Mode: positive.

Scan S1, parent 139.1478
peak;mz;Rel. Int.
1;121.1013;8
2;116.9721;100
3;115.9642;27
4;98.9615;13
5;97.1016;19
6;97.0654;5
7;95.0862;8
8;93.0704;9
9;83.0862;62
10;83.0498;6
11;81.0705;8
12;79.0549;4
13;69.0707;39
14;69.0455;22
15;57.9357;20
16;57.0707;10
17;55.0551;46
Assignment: Tentative composition C10H19+. This spectrum alone may not be enough to confirm it. Observed at 37.6 min.

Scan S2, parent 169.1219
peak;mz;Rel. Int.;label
1;169.1219;6;C10H17O2+ (precursor)
2;165.8136;4;
3;159.1031;12;
4;151.1119;15;C10H15O+ (H2O lost)
5;141.1272;5;C9H17O+ (CO lost)
6;133.1010;34;C10H13+ (2 H2O lost)
7;131.0544;9;
8;123.1170;6;C9H15+ (CH2O2 lost)
9;109.1015;29;C8H13+ (C2H4O2 lost)
10;107.0859;15;C8H11+ (C2H6O2 lost)
11;105.0703;14;C8H9+ (C2H8O2 lost)
12;95.0860;12;C7H11+ (C3H6O2 lost)
13;93.0699;5;C7H9+ (C3H8O2 lost)
14;91.0547;10;C7H7+ (C3H10O2 lost)
15;81.0704;30;C6H9+ (C4H8O2 lost)
16;79.0550;5;C6H7+ (C4H10O2 lost)
17;71.0862;14;C5H11+ (C5H6O2 lost)
18;69.0706;14;C5H9+
19;67.0549;27;C5H7+
20;57.0708;22;C4H9+
21;56.9657;100;
22;55.0551;16;C4H7+
Assignment: C10H17O2+; most likely C10H16O2 as [M+H]+. No structure assigned. Observed at 37.7 min.

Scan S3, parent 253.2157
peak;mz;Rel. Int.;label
1;235.2414;8;
2;141.1272;47;C9H17O+
3;137.1322;4;C10H17+
4;123.1168;30;C9H15+
5;111.1172;5;C8H15+
6;109.1015;24;C8H13+
7;97.1015;13;C7H13+
8;95.0860;35;C7H11+
9;83.0860;13;C6H11+
10;81.0705;72;C6H9+
11;73.0654;6;C4H9O+
12;71.0863;96;C5H11+
13;69.0707;14;C5H9+
14;67.0551;31;C5H7+
15;57.0708;100;C4H9+
16;55.0551;17;C4H7+
Assignment: [M+H-H2O]+ of C16H30O3; a weak lead is 5-Oxohexadecanoic acid, CCCCCCCCCCCC(=O)CCCC(=O)O or something close to it. Observed at 37.8 min.
Candidates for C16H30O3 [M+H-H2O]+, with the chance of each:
- 5-Oxohexadecanoic acid, CCCCCCCCCCCC(=O)CCCC(=O)O (0.26)
- none of these (0.74)

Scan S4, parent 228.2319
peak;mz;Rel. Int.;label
1;228.2318;100;C14H30NO+ (precursor)
2;92.0110;11;
3;85.1015;5;C6H13+
4;71.0864;11;C5H11+
5;57.0708;7;C4H9+
Assignment: The ion is C14H30NO+. Observed at 37.9 min.

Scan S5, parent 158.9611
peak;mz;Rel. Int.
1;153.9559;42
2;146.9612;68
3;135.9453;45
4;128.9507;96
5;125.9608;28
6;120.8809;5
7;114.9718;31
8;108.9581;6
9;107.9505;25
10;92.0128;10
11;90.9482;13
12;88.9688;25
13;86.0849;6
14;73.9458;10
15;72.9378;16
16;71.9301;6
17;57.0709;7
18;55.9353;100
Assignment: Likely inorganic or metal-containing ion. Observed at 38.3 min.

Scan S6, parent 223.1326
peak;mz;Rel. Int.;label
1;207.0527;6;
2;189.0432;5;
3;163.0276;11;
4;139.0514;27;
5;139.0389;88;C7H7O3+ (C6H12 lost)
6;126.0439;12;
7;121.0285;100;C7H5O2+
8;119.0017;5;
9;104.0310;5;
10;57.0708;15;C4H9+
Assignment: [M+H]+ of C13H18O3; best candidate, uncertain: Hexyl salicylate, CCCCCCOC(=O)c1ccccc1O. Likely class: Benzene and substituted derivatives. Observed at 38.3 min.
Candidates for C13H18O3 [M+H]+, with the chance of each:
- Hexyl salicylate, CCCCCCOC(=O)c1ccccc1O (0.62)
- Hexylparaben, CCCCCCOC(=O)c1ccc(O)cc1 (0.14)
- none of these (0.24)

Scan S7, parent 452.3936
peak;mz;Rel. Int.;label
1;452.3919;13;C24H54NO6+ (precursor)
2;407.3370;20;C22H47O6+ (C2H7N lost)
3;258.8106;6;
4;239.1499;6;C10H23O6+
5;207.9306;6;
6;157.8824;6;
7;134.1145;8;
8;133.0858;27;
9;92.0119;20;
10;90.0635;18;
11;89.0602;100;
12;88.9020;6;
13;85.1017;15;C6H13+
14;81.9517;5;
15;72.0896;7;
16;71.0863;23;C5H11+
17;66.0572;5;
18;62.9808;5;
19;58.0740;7;
20;57.0709;36;C4H9+
Assignment: Tentative composition C24H54NO6+. This spectrum alone may not be enough to confirm it. Observed at 38.4 min.
Candidates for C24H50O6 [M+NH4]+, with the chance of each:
- CCCCCCCCCCCCCCOCCOCCOCCOCCOCCO (0.28)
- none of these (0.72)

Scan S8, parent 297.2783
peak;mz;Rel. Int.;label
1;177.1646;26;
2;153.9856;23;
3;153.8997;24;
4;149.1331;24;C11H17+
5;135.1167;51;C10H15+
6;121.1013;31;C9H13+
7;107.0860;37;C8H11+
8;97.1016;55;C7H13+
9;95.0859;49;C7H11+
10;93.0700;43;C7H9+
11;85.1019;49;C6H13+
12;83.0862;60;C6H11+
13;81.0705;50;C6H9+
14;71.0863;38;C5H11+
15;69.0706;100;C5H9+
16;67.0551;37;C5H7+
17;61.0661;23;
18;57.0707;80;C4H9+
Assignment: Tentatively the lipid FA 18:1 methyl ester (C19H36O2, [M+H]+). Observed at 38.6 min.

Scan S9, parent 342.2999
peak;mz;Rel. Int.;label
1;342.3005;14;C20H40NO3+ (precursor)
2;305.1071;6;
3;207.1267;8;
4;185.8227;7;
5;117.1230;6;
6;104.0710;23;C4H10NO2+
7;92.0127;16;
8;87.0445;14;C4H7O2+
9;86.0607;100;C4H8NO+
Assignment: [M+H]+ of C20H39NO3; a weak lead is GABA-C16:0, CCCCCCCCCCCCCCCC(=O)NCCCC(=O)O or something close to it. Observed at 39.0 min.
Candidates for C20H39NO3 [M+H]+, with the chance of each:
- GABA-C16:0, CCCCCCCCCCCCCCCC(=O)NCCCC(=O)O (0.67)
- none of these (0.33)

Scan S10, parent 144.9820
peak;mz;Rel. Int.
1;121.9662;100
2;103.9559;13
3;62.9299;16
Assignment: Likely inorganic or metal-containing ion. Observed at 39.2 min.

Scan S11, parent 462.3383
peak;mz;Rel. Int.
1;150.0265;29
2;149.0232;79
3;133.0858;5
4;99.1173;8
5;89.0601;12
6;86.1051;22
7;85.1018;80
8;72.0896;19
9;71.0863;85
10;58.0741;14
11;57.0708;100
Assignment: Small ions: 99.1173 C7H15+, 89.0601 C4H9O2+, 85.1018 C6H13+. Observed at 39.3 min.

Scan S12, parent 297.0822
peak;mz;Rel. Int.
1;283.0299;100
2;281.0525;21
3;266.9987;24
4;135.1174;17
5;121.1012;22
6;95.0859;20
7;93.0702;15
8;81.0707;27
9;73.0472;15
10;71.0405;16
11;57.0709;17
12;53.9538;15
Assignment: Likely metal adduct ion. This scan alone may not settle the call. Observed at 39.4 min.

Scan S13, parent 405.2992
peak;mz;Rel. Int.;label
1;149.0233;100;C8H5O3+
2;140.0373;5;
3;88.0902;5;
4;85.1018;30;C6H13+
5;71.0864;42;C5H11+
6;57.0708;92;C4H9+
Assignment: C25H41O4+; most likely C25H40O4 as [M+H]+. No structure assigned. Observed at 39.5 min.
Candidates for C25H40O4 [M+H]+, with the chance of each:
- 1-O-heptyl 2-O-(8-methylnonyl) benzene-1,2-dicarboxylate, CCCCCCCOC(=O)c1ccccc1C(=O)OCCCCCCCC(C)C (0.20)
- CC(C)CCCCCCCOC(=O)c1ccccc1C(=O)OCCCCC(C)C (in silico) (0.10)
- CC(C)CCCCCCOC(=O)c1ccccc1C(=O)OCCCCCC(C)C (0.05)
- CCCCCCCCCCOC(=O)c1ccccc1C(=O)OC(C(C)C)C(C)C (0.04)
- none of these (0.61)

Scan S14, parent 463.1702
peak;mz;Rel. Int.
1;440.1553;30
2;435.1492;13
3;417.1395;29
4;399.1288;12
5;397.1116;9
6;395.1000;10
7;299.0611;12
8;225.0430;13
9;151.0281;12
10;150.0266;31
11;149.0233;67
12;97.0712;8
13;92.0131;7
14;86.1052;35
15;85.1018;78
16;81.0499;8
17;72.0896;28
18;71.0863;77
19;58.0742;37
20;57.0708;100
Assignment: Small ions: 149.0233 C8H5O3+, 85.1018 C6H13+. Commonly read as 149.0233 (phthalate), though other structures fit. Observed at 39.5 min.

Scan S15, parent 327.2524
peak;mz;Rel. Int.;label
1;327.2515;55;C19H35O4+ (precursor)
2;187.2249;14;
3;127.1121;48;C8H15O+
4;109.1018;19;C8H13+
5;71.0865;16;C5H11+
6;64.0966;13;
7;59.0042;12;
8;57.0707;100;C4H9+
9;55.9376;12;
10;55.0593;12;
Assignment: Tentative composition C19H35O4+. Observed at 39.7 min.

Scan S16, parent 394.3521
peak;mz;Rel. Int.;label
1;377.3253;56;
2;307.7079;7;
3;265.0894;7;
4;227.2009;10;
5;195.1229;26;C8H19O5+
6;185.8742;7;
7;176.1583;6;
8;175.1130;7;
9;133.0859;27;
10;92.0139;13;
11;92.0086;8;
12;89.0603;100;
13;85.1019;17;C6H13+
14;71.0863;33;C5H11+
15;57.0707;31;C4H9+
Assignment: [M+NH4]+ of C21H44O5; a weak lead is 2-[2-[2-(2-tridecoxyethoxy)ethoxy]ethoxy]ethanol, CCCCCCCCCCCCCOCCOCCOCCOCCO or something close to it. Likely class: Organooxygen compounds. Observed at 40.3 min.
Candidates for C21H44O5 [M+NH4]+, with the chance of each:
- 2-[2-[2-(2-tridecoxyethoxy)ethoxy]ethoxy]ethanol, CCCCCCCCCCCCCOCCOCCOCCOCCO (0.45)
- 2-[2-[2-[2-(11-methyldodecoxy)ethoxy]ethoxy]ethoxy]ethanol, CC(C)CCCCCCCCCCOCCOCCOCCOCCO (0.06)
- none of these (0.49)

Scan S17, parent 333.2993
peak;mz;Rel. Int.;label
1;333.2996;11;C19H41O4+ (precursor)
2;151.0966;41;C6H15O4+
3;143.8474;5;
4;133.0862;12;
5;89.0602;100;
6;85.1019;27;C6H13+
7;74.0032;5;
8;71.0865;36;C5H11+
9;57.0708;44;C4H9+
10;53.0606;5;
Assignment: [M+H]+ of C19H40O4; a weak lead is 2-[2-(2-tridecoxyethoxy)ethoxy]ethanol, CCCCCCCCCCCCCOCCOCCOCCO or something close to it. Likely class: Organooxygen compounds. Observed at 40.4 min.
Candidates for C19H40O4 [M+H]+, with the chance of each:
- 2-[2-(2-tridecoxyethoxy)ethoxy]ethanol, CCCCCCCCCCCCCOCCOCCOCCO (0.64)
- 2-[2-[2-(11-methyldodecoxy)ethoxy]ethoxy]ethanol, CC(C)CCCCCCCCCCOCCOCCOCCO (0.04)
- none of these (0.32)

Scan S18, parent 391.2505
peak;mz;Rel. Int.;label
1;167.0007;49;C4H7O5S+
2;149.0230;33;
3;148.9901;100;C4H5O4S+
4;130.9797;18;C4H3O3S+
5;88.9697;10;C2HO2S+
6;71.0863;17;C5H11+
7;57.0708;15;C4H9+
Assignment: Tentative composition C20H39O5S+. Another ion of the same compound would help confirm this. Observed at 40.6 min.

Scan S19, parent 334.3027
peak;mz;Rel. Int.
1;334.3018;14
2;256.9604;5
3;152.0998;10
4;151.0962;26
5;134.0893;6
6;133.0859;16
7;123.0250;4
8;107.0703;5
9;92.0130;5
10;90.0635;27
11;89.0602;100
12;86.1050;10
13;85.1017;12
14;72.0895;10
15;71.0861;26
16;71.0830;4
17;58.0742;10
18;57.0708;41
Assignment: [M+H]+ of C19H40O4; a weak lead is 2-[2-(2-tridecoxyethoxy)ethoxy]ethanol, CCCCCCCCCCCCCOCCOCCOCCO or something close to it. Likely class: Organooxygen compounds. The selected precursor is its M+1 isotope peak. Observed at 41.3 min.

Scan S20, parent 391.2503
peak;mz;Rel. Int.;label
1;167.0337;7;
2;167.0007;21;C4H7O5S+
3;149.0231;100;
4;148.9903;47;C4H5O4S+
5;130.9796;8;C4H3O3S+
6;71.0863;18;C5H11+
7;57.0708;15;C4H9+
Assignment: Tentative composition C20H39O5S+. Another ion of the same compound would help confirm this. Observed at 41.4 min.

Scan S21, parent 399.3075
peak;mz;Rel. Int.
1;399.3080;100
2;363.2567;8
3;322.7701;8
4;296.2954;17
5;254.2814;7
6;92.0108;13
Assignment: The ion is C21H44NaO5+. Another ion of the same compound would help confirm this. Observed at 41.4 min.

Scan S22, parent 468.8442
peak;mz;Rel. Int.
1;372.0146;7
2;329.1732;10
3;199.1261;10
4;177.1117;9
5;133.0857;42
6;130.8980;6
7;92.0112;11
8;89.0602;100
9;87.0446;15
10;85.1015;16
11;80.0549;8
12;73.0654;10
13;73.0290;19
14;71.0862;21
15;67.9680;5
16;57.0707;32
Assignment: Small ions: 89.0602 C4H9O2+, 87.0446 C4H7O2+, 85.1015 C6H13+, 73.0654 C4H9O+, 73.0290 C3H5O2+, 71.0862 C5H11+. Commonly read as 89.0602 (polyethylene glycol unit), though other structures fit. Observed at 41.6 min.

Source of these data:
Instrument: Q Exactive
Material: sewage sludge
Method: iterative inclusion list acquisition
Study: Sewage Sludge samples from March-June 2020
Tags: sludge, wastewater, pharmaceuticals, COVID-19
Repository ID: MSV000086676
